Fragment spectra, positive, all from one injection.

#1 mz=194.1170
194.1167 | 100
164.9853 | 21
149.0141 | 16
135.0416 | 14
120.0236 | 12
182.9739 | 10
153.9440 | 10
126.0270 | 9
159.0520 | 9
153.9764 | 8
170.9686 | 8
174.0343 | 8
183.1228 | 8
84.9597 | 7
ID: Best ion formula, uncertain: C11H16NO2+. This scan alone may not settle the call. It comes off at 2.7 min.

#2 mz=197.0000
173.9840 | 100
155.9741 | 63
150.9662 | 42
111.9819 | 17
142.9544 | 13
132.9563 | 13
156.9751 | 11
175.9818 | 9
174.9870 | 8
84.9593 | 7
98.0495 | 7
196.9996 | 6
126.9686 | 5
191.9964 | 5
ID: Reads as inorganic or metal-containing ion. (p = 0.80). It comes off at 1.0 min.

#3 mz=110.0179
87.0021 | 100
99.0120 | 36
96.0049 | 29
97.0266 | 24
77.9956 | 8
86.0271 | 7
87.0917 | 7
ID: Reads as magnesium adduct ion (MgC2H7O2Na+). (p = 0.81). It comes off at 2.9 min.

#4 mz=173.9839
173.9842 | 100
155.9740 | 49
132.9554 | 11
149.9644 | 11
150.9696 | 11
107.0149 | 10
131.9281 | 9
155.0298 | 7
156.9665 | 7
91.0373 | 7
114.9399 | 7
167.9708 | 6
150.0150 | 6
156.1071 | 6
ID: Best ion formula, uncertain: C5H4NO4S+. This scan alone may not settle the call. It comes off at 1.4 min.

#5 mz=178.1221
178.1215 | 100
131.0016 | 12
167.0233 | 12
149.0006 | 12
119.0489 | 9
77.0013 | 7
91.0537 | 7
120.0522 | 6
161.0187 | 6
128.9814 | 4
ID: Best ion formula, uncertain: C11H16NO+. This scan alone may not settle the call. It comes off at 2.9 min.

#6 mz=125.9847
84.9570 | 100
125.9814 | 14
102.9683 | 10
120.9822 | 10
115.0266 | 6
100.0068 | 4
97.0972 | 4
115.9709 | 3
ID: Reads as calcium adduct ion (CaC3H4NO2+). (p = 0.89). It comes off at 1.1 min.

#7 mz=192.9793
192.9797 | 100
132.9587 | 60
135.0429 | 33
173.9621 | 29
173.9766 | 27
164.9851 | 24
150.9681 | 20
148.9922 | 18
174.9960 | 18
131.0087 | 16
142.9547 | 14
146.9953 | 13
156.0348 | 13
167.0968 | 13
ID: Precursor loses CO to 164.9851, C2H2O to 150.9681, C2H4O2 to 132.9587. It comes off at 1.1 min.

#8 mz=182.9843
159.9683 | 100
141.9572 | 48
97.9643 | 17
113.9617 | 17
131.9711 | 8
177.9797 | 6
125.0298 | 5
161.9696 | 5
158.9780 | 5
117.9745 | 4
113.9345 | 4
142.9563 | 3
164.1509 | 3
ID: Reads as inorganic or metal-containing ion. (p = 0.80). It comes off at 0.9 min.

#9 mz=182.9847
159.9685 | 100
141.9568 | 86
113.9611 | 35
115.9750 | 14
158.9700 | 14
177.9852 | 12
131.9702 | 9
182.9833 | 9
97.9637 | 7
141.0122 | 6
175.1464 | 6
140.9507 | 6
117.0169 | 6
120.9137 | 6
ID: Reads as inorganic or metal-containing ion. (p = 0.80). It comes off at 2.1 min.

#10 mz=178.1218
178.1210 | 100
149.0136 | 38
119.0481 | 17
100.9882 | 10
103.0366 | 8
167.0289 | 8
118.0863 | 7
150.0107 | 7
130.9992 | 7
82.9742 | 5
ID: Precursor loses C3H9N to 119.0481. It comes off at 2.5 min.

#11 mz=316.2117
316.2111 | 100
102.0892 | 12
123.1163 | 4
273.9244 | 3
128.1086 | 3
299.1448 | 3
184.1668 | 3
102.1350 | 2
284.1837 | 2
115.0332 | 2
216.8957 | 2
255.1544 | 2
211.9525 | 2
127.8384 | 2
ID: The ion is C16H30NO5+. This scan alone may not settle the call. It comes off at 2.3 min.

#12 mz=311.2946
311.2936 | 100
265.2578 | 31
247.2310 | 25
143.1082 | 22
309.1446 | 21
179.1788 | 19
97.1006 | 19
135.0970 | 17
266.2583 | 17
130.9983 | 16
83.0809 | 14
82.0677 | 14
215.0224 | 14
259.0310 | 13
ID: No confident match or formula. It comes off at 3.0 min.

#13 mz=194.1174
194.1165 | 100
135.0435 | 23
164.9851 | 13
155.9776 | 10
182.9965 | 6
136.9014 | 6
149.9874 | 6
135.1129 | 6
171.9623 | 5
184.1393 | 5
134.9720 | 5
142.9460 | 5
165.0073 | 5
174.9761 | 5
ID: Best ion formula, uncertain: C11H16NO2+. It comes off at 1.6 min.

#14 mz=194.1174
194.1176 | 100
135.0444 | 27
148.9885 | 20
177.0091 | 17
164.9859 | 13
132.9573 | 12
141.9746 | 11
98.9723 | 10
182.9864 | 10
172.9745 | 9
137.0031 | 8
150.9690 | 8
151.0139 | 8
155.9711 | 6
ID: Best ion formula, uncertain: C11H16NO2+. It comes off at 2.2 min.

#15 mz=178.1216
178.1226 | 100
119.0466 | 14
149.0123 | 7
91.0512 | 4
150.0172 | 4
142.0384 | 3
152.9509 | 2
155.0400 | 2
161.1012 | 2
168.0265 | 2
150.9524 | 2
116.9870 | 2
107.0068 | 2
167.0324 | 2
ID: The ion is C11H16NO+. This scan alone may not settle the call. It comes off at 1.7 min.

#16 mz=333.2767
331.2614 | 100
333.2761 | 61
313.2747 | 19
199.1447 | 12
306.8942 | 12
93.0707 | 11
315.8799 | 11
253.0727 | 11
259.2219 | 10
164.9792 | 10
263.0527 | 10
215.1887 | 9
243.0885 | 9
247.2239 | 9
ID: The ion is C20H38NaO2+. This ion alone may not settle the call. It comes off at 1.0 min.

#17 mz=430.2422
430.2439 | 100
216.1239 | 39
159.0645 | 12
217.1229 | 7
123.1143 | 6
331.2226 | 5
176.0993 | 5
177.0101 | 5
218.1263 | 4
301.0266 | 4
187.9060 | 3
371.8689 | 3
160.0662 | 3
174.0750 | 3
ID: [M+H]+ of C21H35NO8; best candidate, uncertain: COC(=O)CCC(=O)OCCN1C(C)(C)CC(OC(=O)CCC(=O)OC)CC1(C)C. This scan alone may not settle the call. (p = 0.60). It comes off at 3.1 min.
Annotated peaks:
  159.0645 C7H11O4+
  174.0750 C7H12NO4+
  216.1239 C10H18NO4+
  217.1229 C14H17O2+
Ranked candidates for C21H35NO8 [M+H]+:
  COC(=O)CCC(=O)OCCN1C(C)(C)CC(OC(=O)CCC(=O)OC)CC1(C)C: 0.60
  not listed: 0.40

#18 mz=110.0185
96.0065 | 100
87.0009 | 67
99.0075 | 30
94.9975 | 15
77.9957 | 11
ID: Reads as magnesium adduct ion (MgC2H7O2Na+). (p = 0.81). It comes off at 1.8 min.

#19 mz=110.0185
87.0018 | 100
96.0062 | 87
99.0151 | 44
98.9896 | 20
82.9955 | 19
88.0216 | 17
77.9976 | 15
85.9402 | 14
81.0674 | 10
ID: Reads as magnesium adduct ion (MgC2H7O2Na+). (p = 0.81). It comes off at 2.5 min.

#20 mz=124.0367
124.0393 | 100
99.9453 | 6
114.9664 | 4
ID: Reads as inorganic or metal-containing ion. This scan alone may not settle the call. (p = 0.72). It comes off at 1.6 min.

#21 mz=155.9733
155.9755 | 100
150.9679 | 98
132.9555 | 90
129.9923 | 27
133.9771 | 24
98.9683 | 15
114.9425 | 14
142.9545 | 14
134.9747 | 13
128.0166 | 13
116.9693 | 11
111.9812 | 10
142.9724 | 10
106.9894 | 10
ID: Reads as inorganic or metal-containing ion. (p = 0.80). It comes off at 1.0 min.

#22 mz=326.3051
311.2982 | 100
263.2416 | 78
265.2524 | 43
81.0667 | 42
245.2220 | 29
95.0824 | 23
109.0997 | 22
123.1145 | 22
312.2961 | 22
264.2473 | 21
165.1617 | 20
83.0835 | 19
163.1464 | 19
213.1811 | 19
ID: The ion is C20H40NO2+. Some main peaks are unassigned, so the spectrum may be mixed. It comes off at 0.9 min.

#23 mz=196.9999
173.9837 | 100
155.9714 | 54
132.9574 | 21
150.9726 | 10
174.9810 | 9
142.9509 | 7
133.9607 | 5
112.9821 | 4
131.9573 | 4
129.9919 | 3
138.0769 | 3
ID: Reads as inorganic or metal-containing ion. (p = 0.80). It comes off at 1.5 min.

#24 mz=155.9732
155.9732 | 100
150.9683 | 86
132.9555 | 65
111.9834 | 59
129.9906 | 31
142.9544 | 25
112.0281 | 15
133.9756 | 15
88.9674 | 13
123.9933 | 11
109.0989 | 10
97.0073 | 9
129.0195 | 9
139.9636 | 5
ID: Reads as inorganic or metal-containing ion. (p = 0.80). It comes off at 1.5 min.

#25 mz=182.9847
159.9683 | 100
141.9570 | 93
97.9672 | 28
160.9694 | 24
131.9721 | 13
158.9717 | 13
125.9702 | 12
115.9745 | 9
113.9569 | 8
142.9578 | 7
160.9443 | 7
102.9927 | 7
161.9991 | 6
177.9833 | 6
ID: Reads as inorganic or metal-containing ion. (p = 0.80). It comes off at 2.6 min.

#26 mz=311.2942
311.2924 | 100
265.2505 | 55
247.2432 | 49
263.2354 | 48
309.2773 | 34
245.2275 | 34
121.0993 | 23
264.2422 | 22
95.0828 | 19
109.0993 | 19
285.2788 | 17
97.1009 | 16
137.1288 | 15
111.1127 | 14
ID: Likely the lipid FA 18:1 ethyl ester (C20H38O2, [M+H]+). (p = 0.88). It comes off at 1.3 min.
Annotated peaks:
  97.1009 C7H13+
  245.2275 C18H29+ (C2H10O2 lost)
  247.2432 C18H31+ (C2H8O2 lost)
  263.2354 C18H31O+ (C2H8O lost)
  265.2505 C18H33O+ (C2H6O lost)
  285.2788 C18H37O2+ (C2H2 lost)
  311.2924 C20H39O2+ precursor

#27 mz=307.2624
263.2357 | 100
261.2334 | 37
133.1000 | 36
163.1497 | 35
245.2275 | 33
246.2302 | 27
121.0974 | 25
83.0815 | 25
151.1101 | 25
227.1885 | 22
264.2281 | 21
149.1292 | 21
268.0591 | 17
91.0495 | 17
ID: The ion is C20H35O2+. Some main peaks are unassigned, so the spectrum may be mixed. It comes off at 1.2 min.

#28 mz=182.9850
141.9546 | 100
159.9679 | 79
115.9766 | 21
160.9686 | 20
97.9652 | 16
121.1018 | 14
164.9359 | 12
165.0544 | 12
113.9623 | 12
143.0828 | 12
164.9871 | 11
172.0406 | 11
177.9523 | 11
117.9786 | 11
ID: Reads as inorganic or metal-containing ion. This scan alone may not settle the call. (p = 0.78). It comes off at 3.2 min.

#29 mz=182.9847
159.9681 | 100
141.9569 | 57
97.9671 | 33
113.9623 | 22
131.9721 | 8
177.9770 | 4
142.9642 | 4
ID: Reads as inorganic or metal-containing ion. (p = 0.80). It comes off at 1.5 min.

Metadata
Sample origin: Mus musculus
MS platform: maXis
Method: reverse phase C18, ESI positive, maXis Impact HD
Health: NASH, no IgA
Antibiotics: none
Material: feces
Genotype: Iga knockout
Time: 6 months
Treatment: normal chow diet
Strain: C57Bl/6
Extract: ethanol-water (9:1)
Title: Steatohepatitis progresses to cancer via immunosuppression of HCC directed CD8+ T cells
